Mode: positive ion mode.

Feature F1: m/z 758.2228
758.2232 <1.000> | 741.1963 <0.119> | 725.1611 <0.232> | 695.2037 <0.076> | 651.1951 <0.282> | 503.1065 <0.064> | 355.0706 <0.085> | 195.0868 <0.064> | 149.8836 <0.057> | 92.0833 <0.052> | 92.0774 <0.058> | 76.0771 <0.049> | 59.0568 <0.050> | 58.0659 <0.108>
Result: Likely siloxane background ion. A better scan would help confirm this. Confidence 0.92. Elutes at 19.4 min.

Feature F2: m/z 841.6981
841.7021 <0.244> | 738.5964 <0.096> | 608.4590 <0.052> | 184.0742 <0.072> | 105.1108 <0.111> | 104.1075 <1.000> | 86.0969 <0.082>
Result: By mass alone: 104.1075 C5H14NO+, 86.0969 C5H12N+. No formula scored well. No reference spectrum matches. Elutes at 18.9 min.

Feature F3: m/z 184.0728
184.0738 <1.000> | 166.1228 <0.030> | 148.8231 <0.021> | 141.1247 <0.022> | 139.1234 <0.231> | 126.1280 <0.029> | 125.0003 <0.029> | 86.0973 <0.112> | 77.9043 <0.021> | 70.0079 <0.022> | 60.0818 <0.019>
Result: No formula scored well. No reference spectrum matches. Elutes at 19.7 min.

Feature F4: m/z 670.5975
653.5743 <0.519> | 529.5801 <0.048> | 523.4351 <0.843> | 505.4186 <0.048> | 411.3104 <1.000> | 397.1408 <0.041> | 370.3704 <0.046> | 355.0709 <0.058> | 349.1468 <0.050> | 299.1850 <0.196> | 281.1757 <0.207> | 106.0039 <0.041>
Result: Ion formula probably C40H80NO6+. A better scan would help confirm this. Much of the strong signal is not assigned to this ion. Elutes at 19.3 min.

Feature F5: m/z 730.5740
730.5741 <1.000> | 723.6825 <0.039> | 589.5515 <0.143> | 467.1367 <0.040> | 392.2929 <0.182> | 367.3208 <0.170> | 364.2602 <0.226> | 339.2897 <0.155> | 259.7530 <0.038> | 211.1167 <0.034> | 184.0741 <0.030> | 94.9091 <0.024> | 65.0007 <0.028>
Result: Mass differences fit C2H8NO4P to 589.5515. Ion formula probably C41H81NO7P+. A better scan would help confirm this. Confidence 0.89. Elutes at 19.5 min.

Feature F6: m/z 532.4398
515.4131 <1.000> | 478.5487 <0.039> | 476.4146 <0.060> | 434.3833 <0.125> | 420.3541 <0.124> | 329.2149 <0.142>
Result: Mass differences fit NH3 to 515.4131. Formula candidates: C30H62NO4S+ (score 0.13, explains 58%). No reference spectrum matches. Elutes at 19.4 min.

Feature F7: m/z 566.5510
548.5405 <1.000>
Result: Tentatively the lipid Cer 36:1;O2 (C36H71NO3, [M+H]+). Confidence 0.61. Elutes at 19.1 min.

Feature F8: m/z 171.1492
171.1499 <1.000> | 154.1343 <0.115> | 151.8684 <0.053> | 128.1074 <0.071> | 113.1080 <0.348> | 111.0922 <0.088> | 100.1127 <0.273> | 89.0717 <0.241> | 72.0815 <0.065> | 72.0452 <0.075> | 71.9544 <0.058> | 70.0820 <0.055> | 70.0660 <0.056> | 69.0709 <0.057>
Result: Fragment formulas: 113.1080 C6H13N2+, 100.1127 C6H14N+, 89.0717 C3H9N2O+. C9H19N2O+; most likely C9H18N2O as [M+H]+. No structure assigned. Confidence 0.83. Elutes at 19.4 min.

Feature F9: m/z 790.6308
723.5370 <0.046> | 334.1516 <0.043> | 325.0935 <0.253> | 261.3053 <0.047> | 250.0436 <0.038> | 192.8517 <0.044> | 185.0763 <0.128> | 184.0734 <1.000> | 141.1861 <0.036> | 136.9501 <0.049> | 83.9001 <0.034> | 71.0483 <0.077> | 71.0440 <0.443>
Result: Tentatively the lipid PC 36:1 (C44H86NO8P, [M+H]+). The selected precursor is its M+2 isotope peak. Confidence 0.51. Elutes at 19.6 min.

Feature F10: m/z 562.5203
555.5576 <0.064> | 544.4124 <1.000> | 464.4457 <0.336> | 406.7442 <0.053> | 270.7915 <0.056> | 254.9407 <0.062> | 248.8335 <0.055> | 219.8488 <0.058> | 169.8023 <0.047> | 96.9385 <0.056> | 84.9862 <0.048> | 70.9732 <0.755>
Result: Likely inorganic or metal-containing ion. Confidence 0.65. Elutes at 19.2 min.

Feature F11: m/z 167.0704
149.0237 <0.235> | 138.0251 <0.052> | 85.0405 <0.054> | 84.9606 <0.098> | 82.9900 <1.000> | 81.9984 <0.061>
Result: Ion formula probably C9H11O3+. Possibly formed in the source. Much of the strong signal is not assigned to this ion. Elutes at 19.6 min.

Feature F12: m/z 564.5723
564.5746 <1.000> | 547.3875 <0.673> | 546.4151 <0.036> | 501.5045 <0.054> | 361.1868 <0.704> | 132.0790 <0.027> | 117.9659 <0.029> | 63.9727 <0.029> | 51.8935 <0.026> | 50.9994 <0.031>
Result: Ion formula probably C37H74NO2+. A better scan would help confirm this. Elutes at 19.0 min.

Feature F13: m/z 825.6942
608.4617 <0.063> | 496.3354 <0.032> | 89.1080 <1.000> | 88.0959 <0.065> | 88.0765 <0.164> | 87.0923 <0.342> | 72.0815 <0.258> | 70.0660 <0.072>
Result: By mass alone: 89.1080 C4H13N2+, 88.0765 C4H10NO+, 87.0923 C4H11N2+, 72.0815 C4H10N+. No formula scored well. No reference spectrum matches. Elutes at 19.0 min.

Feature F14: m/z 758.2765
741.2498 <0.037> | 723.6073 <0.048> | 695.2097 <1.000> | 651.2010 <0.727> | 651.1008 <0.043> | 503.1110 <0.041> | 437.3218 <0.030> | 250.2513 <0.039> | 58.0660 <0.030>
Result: Formula candidates: C34H45N3NaO15+ (score 0.08, explains 74%). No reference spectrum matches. Elutes at 19.3 min.

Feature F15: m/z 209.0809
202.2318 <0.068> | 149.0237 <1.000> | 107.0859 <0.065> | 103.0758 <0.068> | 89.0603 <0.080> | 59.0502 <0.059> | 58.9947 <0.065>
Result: By mass alone: 107.0859 C8H11+, 103.0758 C5H11O2+, 89.0603 C4H9O2+. Formula candidates: C11H13O4+ (score 0.45, explains 70%). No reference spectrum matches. Elutes at 19.5 min.

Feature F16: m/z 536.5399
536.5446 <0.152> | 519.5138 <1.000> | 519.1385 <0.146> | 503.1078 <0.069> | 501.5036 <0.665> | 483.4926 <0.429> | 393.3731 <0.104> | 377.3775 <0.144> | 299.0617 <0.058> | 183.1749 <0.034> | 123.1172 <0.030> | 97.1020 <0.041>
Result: Assigned ions: 519.5138 C35H67O2+, 501.5036 C35H65O+, 483.4926 C35H63+, 393.3731 C26H49O2+, 377.3775 C26H49O+, 97.1020 C7H13+. C35H70NO2+; most likely C35H66O2 as [M+NH4]+. No structure assigned. Confidence 0.71. Elutes at 19.5 min.

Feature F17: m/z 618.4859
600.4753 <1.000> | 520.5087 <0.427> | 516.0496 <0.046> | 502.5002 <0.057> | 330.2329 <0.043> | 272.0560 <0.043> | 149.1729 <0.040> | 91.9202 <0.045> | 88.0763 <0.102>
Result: Mass differences fit H2O to 600.4753, H3PO4 to 520.5087. Formula candidates: C34H69NO6P+ (score 0.69, explains 73%). Top candidate: [M+H]+ of C34H68NO6P. If C34H69NO6P+: main product ions: 600.4753 C34H67NO5P+, 520.5087 C34H66NO2+, 88.0763 C4H10NO+. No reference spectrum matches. Elutes at 19.5 min.

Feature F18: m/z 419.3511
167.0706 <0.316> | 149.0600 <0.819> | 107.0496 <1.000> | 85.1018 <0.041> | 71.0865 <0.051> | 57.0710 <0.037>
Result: Main product ions: 149.0600 C9H9O2+, 107.0496 C7H7O+. C27H47O3+; most likely C27H46O3 as [M+H]+. No structure assigned. Confidence 0.96. Elutes at 19.5 min.
Candidates for C27H46O3 [M+H]+, with the chance of each: octadecyl 3-(4-hydroxyphenyl)propanoate, CCCCCCCCCCCCCCCCCCOC(=O)CCc1ccc(O)cc1, p=0.29; other, p=0.71

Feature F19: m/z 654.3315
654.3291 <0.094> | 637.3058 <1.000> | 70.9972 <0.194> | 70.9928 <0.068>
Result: No formula scored well. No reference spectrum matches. Elutes at 19.6 min.

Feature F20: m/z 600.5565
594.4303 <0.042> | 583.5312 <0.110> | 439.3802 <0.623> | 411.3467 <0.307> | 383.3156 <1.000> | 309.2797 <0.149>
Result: Formula candidates: C36H74NO5+ (score 0.09, explains 19%). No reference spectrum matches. Elutes at 19.1 min.

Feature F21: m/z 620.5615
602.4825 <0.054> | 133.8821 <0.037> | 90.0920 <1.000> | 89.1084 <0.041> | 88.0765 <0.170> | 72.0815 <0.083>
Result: By mass alone: 90.0920 C4H12NO+, 88.0765 C4H10NO+, 72.0815 C4H10N+. Formula candidates: C39H74NO4+ (score 0.24, explains 70%). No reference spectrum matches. Elutes at 19.6 min.

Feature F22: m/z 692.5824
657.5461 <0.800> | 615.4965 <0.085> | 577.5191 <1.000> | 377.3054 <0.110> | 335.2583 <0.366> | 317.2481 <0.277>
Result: Formula candidates: C42H78NO6+ (score 0.29, explains 73%). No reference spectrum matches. Elutes at 19.1 min.

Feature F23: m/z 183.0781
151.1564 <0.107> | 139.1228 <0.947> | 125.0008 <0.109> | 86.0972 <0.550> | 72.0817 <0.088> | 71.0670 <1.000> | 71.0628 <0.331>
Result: No formula scored well. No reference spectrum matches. Elutes at 19.4 min.

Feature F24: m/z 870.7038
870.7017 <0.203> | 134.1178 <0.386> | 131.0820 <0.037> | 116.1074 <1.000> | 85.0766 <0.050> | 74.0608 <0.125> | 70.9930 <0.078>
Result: By mass alone: 134.1178 C6H16NO2+, 116.1074 C6H14NO+, 85.0766 C4H9N2+, 74.0608 C3H8NO+. No formula scored well. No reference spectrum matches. Elutes at 19.0 min.

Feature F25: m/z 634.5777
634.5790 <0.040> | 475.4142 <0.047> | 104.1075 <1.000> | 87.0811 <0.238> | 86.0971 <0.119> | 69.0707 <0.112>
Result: Tentatively the lipid Cer 38:0;O3 (C38H77NO4, [M+Na]+). This ion alone may not settle the call. Confidence 0.55. Elutes at 19.5 min.

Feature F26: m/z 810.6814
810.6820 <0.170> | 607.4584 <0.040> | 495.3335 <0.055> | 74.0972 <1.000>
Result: Ion formula probably C48H92NO8+. A better scan would help confirm this. Confidence 0.72. Elutes at 18.9 min.

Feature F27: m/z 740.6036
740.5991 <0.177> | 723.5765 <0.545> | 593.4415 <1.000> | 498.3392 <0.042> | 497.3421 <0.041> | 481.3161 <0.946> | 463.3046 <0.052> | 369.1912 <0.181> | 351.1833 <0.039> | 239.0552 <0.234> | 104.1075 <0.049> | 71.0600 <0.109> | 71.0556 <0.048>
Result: Mass differences fit NH3 to 723.5765. By mass alone: 71.0600 C3H7N2+. No formula scored well. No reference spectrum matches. Elutes at 19.0 min.

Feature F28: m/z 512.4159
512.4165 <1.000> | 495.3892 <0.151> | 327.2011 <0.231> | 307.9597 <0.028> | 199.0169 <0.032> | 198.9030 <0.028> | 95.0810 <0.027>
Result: Mass differences fit NH3 to 495.3892. Ion formula probably C26H58NO8+. A better scan would help confirm this. Confidence 0.67. Elutes at 19.5 min.
Candidates for C26H54O8 [M+NH4]+, with the chance of each: Dodecylheptaglycol, CCCCCCCCCCCCOCCOCCOCCOCCOCCOCCOCCO, p=0.25; CCCCCCOCCOCCOCCOCCOCCOCCOCCOCCCCCC, p=0.05; other, p=0.70

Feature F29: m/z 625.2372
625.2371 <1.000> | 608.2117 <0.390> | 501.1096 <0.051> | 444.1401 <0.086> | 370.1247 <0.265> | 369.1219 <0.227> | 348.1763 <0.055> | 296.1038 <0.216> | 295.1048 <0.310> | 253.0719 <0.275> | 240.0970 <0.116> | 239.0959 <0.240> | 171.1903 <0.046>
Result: Formula candidates: C28H41N4O8S2+ (score 0.10, explains 96%). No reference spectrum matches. Elutes at 19.2 min.

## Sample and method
Acquired on: Q Exactive
Sample metadata: run type: standard; material: lipid standard mix
Study: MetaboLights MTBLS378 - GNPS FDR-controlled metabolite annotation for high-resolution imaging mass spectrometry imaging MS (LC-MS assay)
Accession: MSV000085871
